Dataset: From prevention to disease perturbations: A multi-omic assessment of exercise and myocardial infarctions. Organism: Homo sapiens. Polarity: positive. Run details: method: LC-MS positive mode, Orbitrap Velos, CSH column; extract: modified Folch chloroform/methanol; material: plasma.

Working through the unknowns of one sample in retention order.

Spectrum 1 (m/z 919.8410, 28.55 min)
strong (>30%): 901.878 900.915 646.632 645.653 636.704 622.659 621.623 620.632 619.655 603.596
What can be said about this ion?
Best ion formula, uncertain: C57H111N2O6+. This scan alone may not settle the call.

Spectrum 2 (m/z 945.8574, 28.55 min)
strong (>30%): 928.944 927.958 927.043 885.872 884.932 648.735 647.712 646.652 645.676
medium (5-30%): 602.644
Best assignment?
Best ion formula, uncertain: C59H113N2O6+. This ion alone may not settle the call.

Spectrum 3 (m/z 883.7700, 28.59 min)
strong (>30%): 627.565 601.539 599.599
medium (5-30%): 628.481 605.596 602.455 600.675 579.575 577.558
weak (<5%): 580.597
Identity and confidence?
Composition C55H104NaO6+; not identified further. This scan alone may not settle the call.

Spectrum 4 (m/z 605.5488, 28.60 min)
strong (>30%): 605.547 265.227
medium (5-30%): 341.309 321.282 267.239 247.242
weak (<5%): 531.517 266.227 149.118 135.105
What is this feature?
Best ion formula, uncertain: C39H73O4+.

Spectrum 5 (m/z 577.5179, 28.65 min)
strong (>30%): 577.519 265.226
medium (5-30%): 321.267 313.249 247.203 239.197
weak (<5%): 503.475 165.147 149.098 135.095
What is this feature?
Composition C37H69O4+; not identified further. This scan alone may not settle the call.

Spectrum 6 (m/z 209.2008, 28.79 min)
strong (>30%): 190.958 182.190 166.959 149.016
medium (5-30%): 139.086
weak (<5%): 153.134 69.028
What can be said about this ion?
Composition C13H25N2+; not identified further. This scan alone may not settle the call. Much of the strong signal is not assigned to this ion.

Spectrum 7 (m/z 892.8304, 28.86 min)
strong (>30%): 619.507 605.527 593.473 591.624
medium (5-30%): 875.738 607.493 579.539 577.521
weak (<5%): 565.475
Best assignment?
Best ion formula, uncertain: C56H110NO6+. Much of the strong signal is not assigned to this ion.

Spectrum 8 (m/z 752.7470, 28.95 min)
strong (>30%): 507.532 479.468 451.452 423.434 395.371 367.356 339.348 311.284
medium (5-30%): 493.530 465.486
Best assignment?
Best ion formula, uncertain: C48H98NO4+.
